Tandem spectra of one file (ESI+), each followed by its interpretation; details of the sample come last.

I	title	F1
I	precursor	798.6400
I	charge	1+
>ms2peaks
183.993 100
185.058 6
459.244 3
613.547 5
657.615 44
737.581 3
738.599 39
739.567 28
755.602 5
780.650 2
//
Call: Tentative composition C46H89NO7P+. This scan alone may not settle the call. RT 53.8 min.

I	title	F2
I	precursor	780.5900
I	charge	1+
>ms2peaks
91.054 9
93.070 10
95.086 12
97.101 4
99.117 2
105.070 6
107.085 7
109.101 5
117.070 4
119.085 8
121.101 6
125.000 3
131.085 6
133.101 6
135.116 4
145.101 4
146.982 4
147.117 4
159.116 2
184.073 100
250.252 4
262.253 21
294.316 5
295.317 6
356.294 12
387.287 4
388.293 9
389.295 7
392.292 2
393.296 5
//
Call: Ion C45H83NO7P+, likely [M+H]+ of C45H82NO7P; structure open. RT 50.1 min.
Annotated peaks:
- 356.294 = C24H38NO+
- 294.316 = C20H40N+
- 262.253 = C18H32N+
- 184.073 = C5H15NO4P+
- 147.117 = C11H15+
- 145.101 = C11H13+
- 133.101 = C10H13+
- 131.085 = C10H11+
- 121.101 = C9H13+
- 119.085 = C9H11+
- 109.101 = C8H13+
- 107.085 = C8H11+
- 105.070 = C8H9+
- 97.101 = C7H13+
- 95.086 = C7H11+
- 93.070 = C7H9+
- 91.054 = C7H7+

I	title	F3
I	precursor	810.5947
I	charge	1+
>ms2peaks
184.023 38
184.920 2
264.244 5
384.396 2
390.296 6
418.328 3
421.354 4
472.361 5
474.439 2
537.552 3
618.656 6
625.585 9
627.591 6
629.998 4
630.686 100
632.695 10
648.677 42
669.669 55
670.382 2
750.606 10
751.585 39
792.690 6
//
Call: Tentative composition C44H86NNaO8P+. This ion alone may not settle the call. Much of the strong signal is not assigned to this ion. RT 56.7 min.

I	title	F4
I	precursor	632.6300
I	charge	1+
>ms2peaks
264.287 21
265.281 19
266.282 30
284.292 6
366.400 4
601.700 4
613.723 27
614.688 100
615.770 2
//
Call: Composition C42H82NO2+; not identified further. This scan alone may not settle the call. Much of the strong signal is not assigned to this ion. RT 57.3 min.

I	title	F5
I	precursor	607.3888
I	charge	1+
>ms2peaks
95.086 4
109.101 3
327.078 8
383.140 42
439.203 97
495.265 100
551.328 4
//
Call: Ion C38H56O4P+, likely [M+H]+ of C38H55O4P; structure open. RT 49.2 min.
Annotated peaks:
- 495.265 = C30H40O4P+
- 439.203 = C26H32O4P+
- 383.140 = C22H24O4P+
- 327.078 = C18H16O4P+
- 95.086 = C7H11+
Chance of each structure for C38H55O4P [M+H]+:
- CC(C)(C)c1ccc(OP(=O)(Oc2ccc(C(C)(C)C)cc2C(C)(C)C)Oc2ccc(C(C)(C)C)cc2C(C)(C)C)cc1 (in silico): 0.16
- (2-tert-butylphenyl) bis(2,4-ditert-butylphenyl) phosphate, CC(C)(C)c1ccc(OP(=O)(Oc2ccccc2C(C)(C)C)Oc2ccc(C(C)(C)C)cc2C(C)(C)C)c(C(C)(C)C)c1: 0.04
- none of these: 0.80

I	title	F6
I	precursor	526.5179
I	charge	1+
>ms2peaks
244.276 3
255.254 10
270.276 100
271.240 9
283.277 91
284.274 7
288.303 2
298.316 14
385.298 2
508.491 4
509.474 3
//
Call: Composition C33H68NO3+; not identified further. This scan alone may not settle the call. RT 52.5 min.

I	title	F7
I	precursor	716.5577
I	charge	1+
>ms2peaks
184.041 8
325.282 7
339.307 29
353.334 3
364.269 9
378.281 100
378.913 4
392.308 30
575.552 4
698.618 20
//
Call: Tentative composition C40H79NO7P+. This scan alone may not settle the call. RT 51.0 min.

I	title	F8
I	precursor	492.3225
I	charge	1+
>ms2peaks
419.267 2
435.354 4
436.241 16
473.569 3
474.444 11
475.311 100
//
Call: Tentative composition C28H47NO4P+. This ion alone may not settle the call. Much of the strong signal is not assigned to this ion. RT 54.6 min.

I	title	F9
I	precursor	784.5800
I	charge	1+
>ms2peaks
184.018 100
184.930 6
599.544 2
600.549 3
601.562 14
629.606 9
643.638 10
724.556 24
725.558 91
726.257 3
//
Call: Tentative composition C44H83NO8P+. This scan alone may not settle the call. Much of the strong signal is not assigned to this ion. RT 49.8 min.

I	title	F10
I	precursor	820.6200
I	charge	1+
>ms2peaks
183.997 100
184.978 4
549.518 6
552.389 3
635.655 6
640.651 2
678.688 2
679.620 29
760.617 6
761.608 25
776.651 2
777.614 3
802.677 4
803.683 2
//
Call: Tentative composition C48H87NO7P+. This scan alone may not settle the call. Much of the strong signal is not assigned to this ion. RT 51.8 min.

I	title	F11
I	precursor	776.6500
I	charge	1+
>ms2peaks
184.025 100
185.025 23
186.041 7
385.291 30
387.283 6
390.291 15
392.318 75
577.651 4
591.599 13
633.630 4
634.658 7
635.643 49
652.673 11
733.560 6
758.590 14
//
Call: Tentative composition C44H91NO7P+. This scan alone may not settle the call. RT 54.7 min.

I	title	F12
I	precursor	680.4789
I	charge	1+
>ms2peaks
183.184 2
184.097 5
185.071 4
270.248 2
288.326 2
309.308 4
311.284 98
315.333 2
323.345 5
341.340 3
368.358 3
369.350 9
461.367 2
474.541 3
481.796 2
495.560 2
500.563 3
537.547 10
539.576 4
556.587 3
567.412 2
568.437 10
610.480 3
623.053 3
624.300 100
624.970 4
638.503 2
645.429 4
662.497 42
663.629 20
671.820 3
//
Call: Tentative composition C42H67NO4P+. This ion alone may not settle the call. Much of the strong signal is not assigned to this ion. RT 50.1 min.

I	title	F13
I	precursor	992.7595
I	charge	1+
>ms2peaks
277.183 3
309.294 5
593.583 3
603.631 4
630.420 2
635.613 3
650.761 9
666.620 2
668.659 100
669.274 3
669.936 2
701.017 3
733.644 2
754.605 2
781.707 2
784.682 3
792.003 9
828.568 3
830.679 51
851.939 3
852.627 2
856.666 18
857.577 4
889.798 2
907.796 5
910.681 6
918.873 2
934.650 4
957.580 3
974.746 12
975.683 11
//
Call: Tentative composition C54H106NO14+. RT 56.8 min.

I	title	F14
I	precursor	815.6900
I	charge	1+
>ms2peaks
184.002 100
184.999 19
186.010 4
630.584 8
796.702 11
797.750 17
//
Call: Tentative composition C47H94N2O6P+. The selected precursor is its M+2 isotope peak. RT 53.1 min.

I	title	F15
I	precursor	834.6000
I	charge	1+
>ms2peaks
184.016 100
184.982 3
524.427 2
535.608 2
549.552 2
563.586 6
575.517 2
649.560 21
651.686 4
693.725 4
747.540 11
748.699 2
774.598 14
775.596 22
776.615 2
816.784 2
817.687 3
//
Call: A weak lead: PC 40:6, C48H84NO8P, [M+H]+. RT 51.5 min.
Annotated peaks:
- 184.016 = C7H7NO3P+

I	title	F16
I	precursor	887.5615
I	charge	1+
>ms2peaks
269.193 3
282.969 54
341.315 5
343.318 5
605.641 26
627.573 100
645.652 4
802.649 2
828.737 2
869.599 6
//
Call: Probably PI 38:4, C47H83O13P, as [M+H]+. This scan alone may not settle the call. RT 57.7 min.
Annotated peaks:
- 627.573 = C42H75O3+
- 282.969 = C3H8O13P+

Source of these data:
Source: Homo sapiens
Instrument: LTQ Orbitrap Velos
Study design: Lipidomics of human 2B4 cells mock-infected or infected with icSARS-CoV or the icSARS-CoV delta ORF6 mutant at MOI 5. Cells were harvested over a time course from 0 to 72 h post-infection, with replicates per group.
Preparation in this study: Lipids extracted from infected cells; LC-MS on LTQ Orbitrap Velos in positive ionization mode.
Run details: method: lipidomics, positive ionization, LTQ Orbitrap Velos; material: cells; treatment: icSARS-CoV delta ORF6 mutant infection; dose: MOI 5; time: 12 h post-infection; strain: 2B4
Study: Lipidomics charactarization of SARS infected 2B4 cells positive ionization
Keywords: proteomics
